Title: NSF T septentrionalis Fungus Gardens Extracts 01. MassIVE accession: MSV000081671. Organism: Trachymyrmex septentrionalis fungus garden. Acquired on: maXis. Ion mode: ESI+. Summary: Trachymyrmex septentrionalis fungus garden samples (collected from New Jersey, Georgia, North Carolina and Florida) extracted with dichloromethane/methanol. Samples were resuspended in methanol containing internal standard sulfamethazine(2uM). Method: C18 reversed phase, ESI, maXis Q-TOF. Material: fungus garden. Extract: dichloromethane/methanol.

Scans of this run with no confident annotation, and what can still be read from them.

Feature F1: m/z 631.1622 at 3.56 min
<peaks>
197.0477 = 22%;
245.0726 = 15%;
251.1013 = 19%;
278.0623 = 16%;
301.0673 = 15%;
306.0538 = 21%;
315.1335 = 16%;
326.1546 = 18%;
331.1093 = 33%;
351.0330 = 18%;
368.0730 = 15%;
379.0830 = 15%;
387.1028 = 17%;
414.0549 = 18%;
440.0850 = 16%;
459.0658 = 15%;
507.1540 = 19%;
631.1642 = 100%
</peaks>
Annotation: Ion formula C28H32NaO15+; adduct and structure open. Another ion of the same compound would help confirm this.

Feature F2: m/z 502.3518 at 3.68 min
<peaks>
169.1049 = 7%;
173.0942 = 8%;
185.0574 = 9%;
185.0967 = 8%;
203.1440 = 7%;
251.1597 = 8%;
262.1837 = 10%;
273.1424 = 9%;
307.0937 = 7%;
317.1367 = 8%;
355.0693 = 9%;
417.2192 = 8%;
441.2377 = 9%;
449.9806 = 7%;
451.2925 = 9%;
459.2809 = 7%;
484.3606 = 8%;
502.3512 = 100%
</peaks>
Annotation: Tentative composition C30H48NO5+.

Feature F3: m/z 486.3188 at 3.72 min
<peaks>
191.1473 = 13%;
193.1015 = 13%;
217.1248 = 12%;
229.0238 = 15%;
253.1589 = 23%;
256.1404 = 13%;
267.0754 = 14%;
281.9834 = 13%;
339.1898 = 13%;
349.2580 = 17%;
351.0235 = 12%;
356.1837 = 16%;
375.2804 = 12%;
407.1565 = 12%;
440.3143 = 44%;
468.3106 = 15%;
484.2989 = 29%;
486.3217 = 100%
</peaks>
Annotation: Tentative composition C29H44NO5+. This scan alone may not settle the call.
